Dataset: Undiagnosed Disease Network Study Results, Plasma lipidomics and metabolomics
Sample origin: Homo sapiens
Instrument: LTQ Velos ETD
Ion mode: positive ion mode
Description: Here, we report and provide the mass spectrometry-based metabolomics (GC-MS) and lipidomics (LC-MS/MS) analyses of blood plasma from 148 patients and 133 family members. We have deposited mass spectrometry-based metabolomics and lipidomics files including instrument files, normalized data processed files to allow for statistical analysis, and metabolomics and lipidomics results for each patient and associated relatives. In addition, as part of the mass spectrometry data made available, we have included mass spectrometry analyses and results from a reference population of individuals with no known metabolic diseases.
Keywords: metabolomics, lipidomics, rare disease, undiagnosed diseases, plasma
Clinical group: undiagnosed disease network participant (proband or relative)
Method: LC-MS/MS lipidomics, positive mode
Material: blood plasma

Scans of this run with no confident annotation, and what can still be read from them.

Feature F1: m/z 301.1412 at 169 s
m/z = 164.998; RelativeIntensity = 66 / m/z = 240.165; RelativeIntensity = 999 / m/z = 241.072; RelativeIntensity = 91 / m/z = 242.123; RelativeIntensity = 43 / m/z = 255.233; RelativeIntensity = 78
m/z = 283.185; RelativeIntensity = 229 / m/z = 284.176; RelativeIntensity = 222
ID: Ion formula probably C16H22NaO4+. This scan alone may not settle the call. Much of the strong signal is not assigned to this ion.

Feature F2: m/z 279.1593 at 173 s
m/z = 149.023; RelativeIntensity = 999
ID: Ion formula probably C16H23O4+. Likely class: Benzene and substituted derivatives.
Fragment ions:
149.023 = C8H5O3+
Possible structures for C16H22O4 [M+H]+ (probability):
Dibutyl phthalate, CCCCOC(=O)c1ccccc1C(=O)OCCCC 0.27
not listed 0.73

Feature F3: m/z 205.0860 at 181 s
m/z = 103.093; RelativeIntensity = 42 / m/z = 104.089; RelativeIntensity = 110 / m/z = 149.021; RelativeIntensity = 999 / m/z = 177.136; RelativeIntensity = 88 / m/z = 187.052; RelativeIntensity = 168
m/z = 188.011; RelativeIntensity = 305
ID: Ion formula probably C12H13O3+. May be an in-source fragment. Much of the strong signal is not assigned to this ion.

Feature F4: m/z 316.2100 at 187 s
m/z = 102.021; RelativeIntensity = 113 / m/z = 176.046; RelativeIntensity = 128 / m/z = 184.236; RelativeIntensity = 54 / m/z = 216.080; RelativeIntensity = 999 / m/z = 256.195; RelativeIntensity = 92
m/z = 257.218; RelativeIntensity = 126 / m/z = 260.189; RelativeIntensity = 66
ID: Ion formula C16H30NO5+; adduct and structure open. This scan alone may not settle the call. Much of the strong signal is not assigned to this ion.

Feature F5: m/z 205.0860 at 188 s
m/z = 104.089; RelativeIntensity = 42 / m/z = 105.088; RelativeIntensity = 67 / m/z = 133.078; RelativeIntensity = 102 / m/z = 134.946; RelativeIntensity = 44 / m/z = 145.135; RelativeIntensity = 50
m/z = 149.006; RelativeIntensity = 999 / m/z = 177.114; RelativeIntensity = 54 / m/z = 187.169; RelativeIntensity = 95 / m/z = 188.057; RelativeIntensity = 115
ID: Ion formula probably C12H13O3+. This scan alone may not settle the call. Much of the strong signal is not assigned to this ion.

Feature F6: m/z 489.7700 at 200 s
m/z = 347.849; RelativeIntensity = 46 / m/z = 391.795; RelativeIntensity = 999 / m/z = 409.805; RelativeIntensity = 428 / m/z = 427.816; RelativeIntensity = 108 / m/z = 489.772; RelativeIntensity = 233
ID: Likely inorganic or metal-containing ion.

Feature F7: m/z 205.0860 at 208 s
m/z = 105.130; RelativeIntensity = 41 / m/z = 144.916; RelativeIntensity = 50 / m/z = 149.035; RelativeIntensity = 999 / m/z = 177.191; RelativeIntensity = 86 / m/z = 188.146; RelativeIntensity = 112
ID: Ion formula probably C12H13O3+. This scan alone may not settle the call. Much of the strong signal is not assigned to this ion.

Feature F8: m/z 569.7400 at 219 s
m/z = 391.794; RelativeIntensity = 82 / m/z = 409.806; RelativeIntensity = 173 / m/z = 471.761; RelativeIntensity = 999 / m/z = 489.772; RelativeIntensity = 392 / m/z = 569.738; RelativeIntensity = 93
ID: Likely inorganic or metal-containing ion.

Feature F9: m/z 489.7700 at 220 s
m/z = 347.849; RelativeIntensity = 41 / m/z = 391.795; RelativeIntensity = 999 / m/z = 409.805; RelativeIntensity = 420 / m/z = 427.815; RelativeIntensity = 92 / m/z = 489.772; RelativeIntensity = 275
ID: Likely inorganic or metal-containing ion.

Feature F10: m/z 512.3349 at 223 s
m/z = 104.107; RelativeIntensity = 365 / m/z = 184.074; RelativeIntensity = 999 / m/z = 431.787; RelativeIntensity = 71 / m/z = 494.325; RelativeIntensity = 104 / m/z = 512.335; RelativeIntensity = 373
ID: Tentatively the lipid LPC 16:0;O (C24H50NO8P, [M+H]+).
Fragment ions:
104.107 = C5H14NO+
184.074 = C5H15NO4P+
494.325 = C24H49NO7P+ (H2O lost)
512.335 = C24H51NO8P+ precursor

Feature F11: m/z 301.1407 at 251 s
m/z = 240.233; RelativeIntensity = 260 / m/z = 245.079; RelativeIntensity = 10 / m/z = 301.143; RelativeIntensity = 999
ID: Ion formula C16H22NaO4+; adduct and structure open. This ion alone may not settle the call.

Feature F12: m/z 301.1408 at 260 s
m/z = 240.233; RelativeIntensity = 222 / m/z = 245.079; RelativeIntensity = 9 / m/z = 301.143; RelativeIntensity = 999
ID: Ion formula C16H22NaO4+; adduct and structure open. This ion alone may not settle the call.

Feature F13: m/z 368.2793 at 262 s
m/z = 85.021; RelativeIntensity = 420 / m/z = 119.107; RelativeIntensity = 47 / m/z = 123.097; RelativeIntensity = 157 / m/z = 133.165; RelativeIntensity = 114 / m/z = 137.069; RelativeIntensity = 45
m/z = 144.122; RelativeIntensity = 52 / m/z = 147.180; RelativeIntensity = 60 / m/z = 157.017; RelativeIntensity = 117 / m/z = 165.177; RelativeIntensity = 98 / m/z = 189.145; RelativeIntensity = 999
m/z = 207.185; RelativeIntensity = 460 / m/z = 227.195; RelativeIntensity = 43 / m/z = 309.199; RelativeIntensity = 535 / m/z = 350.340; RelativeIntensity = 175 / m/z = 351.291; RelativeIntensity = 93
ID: Ion formula C21H38NO4+; adduct and structure open. This scan alone may not settle the call. Much of the strong signal is not assigned to this ion.

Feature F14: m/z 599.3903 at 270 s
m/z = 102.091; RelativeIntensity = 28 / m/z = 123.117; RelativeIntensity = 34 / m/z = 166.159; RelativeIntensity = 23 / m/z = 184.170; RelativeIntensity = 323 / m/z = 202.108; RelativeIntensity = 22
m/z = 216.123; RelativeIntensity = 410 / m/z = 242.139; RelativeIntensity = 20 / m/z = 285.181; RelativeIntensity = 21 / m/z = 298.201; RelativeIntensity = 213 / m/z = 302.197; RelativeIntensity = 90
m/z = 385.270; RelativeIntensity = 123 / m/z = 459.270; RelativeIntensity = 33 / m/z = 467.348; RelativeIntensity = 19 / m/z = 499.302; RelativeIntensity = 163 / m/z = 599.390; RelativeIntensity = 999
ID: Small ions: 166.159 C11H20N+, 123.117 C9H15+, 102.091 C5H12NO+. Ranked ion formulas (unconfirmed): C31H55N2O9+ 0.18.

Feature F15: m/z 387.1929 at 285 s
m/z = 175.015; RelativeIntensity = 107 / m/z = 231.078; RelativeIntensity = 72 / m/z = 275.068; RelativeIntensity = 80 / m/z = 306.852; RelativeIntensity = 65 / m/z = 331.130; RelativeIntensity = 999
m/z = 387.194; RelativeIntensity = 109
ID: Losses from the precursor: C4H8 to 331.130. Ranked ion formulas (unconfirmed): C19H32O6P+ 0.27.

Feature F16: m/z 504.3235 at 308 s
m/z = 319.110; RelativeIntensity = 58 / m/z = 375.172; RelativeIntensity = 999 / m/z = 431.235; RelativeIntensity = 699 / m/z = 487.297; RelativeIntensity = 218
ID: Ion formula probably C29H47NO4P+.
Fragment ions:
319.110 = C17H20O4P+
375.172 = C21H28O4P+
431.235 = C25H36O4P+ (C4H11N lost)
487.297 = C29H44O4P+ (NH3 lost)
Possible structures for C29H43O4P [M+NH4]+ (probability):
CC(C)(C)c1cc2c(c(C(C)(C)C)c1)OP(=O)(O)Oc1c(cc(C(C)(C)C)cc1C(C)(C)C)C2 0.47
not listed 0.53

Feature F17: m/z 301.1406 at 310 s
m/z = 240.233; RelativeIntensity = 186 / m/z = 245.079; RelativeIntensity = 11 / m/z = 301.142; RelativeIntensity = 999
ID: Ion formula C16H22NaO4+; adduct and structure open. This ion alone may not settle the call.

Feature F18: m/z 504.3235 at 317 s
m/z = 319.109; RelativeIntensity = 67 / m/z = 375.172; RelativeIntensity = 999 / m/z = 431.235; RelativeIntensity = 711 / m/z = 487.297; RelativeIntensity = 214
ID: Ion formula probably C29H47NO4P+.
Fragment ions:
319.109 = C17H20O4P+
375.172 = C21H28O4P+
431.235 = C25H36O4P+ (C4H11N lost)
487.297 = C29H44O4P+ (NH3 lost)
Possible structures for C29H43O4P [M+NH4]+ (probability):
CC(C)(C)c1cc2c(c(C(C)(C)C)c1)OP(=O)(O)Oc1c(cc(C(C)(C)C)cc1C(C)(C)C)C2 0.47
not listed 0.53

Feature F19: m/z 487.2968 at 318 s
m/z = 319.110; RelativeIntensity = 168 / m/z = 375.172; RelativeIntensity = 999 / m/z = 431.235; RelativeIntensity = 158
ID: Tentatively CC(C)(C)c1cc2c(c(C(C)(C)C)c1)OP(=O)(O)Oc1c(cc(C(C)(C)C)cc1C(C)(C)C)C2 (C29H43O4P, [M+H]+). Likely class: Organic phosphoric acids and derivatives.
Fragment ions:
319.110 = C17H20O4P+
375.172 = C21H28O4P+
431.235 = C25H36O4P+ (C4H8 lost)
Possible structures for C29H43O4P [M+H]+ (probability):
CC(C)(C)c1cc2c(c(C(C)(C)C)c1)OP(=O)(O)Oc1c(cc(C(C)(C)C)cc1C(C)(C)C)C2 0.54
CC(C)(C)c1ccc2c(C(C)(C)C)c1Cc1c(C(C)(C)C)ccc(c1C(C)(C)C)OP(=O)(O)O2 0.04
COP1(=O)Oc2c(cc(C(C)(C)C)cc2C(C)(C)C)-c2cc(C(C)(C)C)cc(C(C)(C)C)c2O1 0.04
CC(C)(C)c1cc2c(c(C(C)(C)C)c1)Cc1c(cc(C(C)(C)C)cc1C(C)(C)C)OP(=O)(O)O2 0.04
not listed 0.34

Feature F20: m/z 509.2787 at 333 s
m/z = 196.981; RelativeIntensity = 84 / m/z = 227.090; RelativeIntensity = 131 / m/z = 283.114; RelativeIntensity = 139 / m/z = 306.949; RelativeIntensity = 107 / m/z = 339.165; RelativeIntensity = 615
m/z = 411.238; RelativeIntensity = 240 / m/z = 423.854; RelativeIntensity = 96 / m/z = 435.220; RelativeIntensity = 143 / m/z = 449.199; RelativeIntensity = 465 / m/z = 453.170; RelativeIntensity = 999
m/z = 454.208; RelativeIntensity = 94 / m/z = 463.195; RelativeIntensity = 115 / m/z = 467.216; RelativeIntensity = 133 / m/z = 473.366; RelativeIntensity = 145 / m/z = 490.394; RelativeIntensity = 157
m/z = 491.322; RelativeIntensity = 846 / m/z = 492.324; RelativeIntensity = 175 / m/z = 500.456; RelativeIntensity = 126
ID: Ion formula C29H43NaO4P+; adduct and structure open. This ion alone may not settle the call. Much of the strong signal is not assigned to this ion.

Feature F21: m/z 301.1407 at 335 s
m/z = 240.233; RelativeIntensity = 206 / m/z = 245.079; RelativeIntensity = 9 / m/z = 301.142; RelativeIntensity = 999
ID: Ion formula C16H22NaO4+; adduct and structure open. This ion alone may not settle the call.

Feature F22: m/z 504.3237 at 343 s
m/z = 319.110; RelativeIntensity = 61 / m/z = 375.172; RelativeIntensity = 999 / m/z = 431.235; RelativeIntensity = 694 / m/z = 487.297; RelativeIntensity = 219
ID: Ion formula probably C29H47NO4P+.
Fragment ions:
319.110 = C17H20O4P+
375.172 = C21H28O4P+
431.235 = C25H36O4P+ (C4H11N lost)
487.297 = C29H44O4P+ (NH3 lost)
Possible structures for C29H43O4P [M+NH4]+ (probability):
CC(C)(C)c1cc2c(c(C(C)(C)C)c1)OP(=O)(O)Oc1c(cc(C(C)(C)C)cc1C(C)(C)C)C2 0.47
not listed 0.53

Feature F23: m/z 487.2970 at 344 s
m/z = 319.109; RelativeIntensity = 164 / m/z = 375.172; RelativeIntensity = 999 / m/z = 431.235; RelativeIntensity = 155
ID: Tentatively CC(C)(C)c1cc2c(c(C(C)(C)C)c1)OP(=O)(O)Oc1c(cc(C(C)(C)C)cc1C(C)(C)C)C2 (C29H43O4P, [M+H]+). Likely class: Organic phosphoric acids and derivatives.
Fragment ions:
319.109 = C17H20O4P+
375.172 = C21H28O4P+
431.235 = C25H36O4P+ (C4H8 lost)
Possible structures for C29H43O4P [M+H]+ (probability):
CC(C)(C)c1cc2c(c(C(C)(C)C)c1)OP(=O)(O)Oc1c(cc(C(C)(C)C)cc1C(C)(C)C)C2 0.53
CC(C)(C)c1ccc2c(C(C)(C)C)c1Cc1c(C(C)(C)C)ccc(c1C(C)(C)C)OP(=O)(O)O2 0.04
COP1(=O)Oc2c(cc(C(C)(C)C)cc2C(C)(C)C)-c2cc(C(C)(C)C)cc(C(C)(C)C)c2O1 0.04
CC(C)(C)c1cc2c(c(C(C)(C)C)c1)Cc1c(cc(C(C)(C)C)cc1C(C)(C)C)OP(=O)(O)O2 0.04
not listed 0.35

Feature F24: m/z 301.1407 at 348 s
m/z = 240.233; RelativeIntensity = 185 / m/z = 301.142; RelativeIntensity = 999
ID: Ion formula C16H22NaO4+; adduct and structure open. This ion alone may not settle the call.

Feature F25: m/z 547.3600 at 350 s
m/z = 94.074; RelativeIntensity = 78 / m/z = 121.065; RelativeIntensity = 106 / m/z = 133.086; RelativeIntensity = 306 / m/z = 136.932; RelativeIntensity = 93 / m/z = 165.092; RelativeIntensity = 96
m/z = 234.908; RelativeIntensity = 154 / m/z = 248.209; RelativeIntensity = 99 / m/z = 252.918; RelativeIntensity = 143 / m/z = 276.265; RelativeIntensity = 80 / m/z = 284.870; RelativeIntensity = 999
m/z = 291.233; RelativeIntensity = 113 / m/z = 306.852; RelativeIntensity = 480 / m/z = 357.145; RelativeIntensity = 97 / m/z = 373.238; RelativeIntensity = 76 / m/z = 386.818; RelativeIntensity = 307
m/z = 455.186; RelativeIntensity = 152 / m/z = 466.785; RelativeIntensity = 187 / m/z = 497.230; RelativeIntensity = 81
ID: Small ions: 133.086 C6H13O3+, 121.065 C8H9O+.
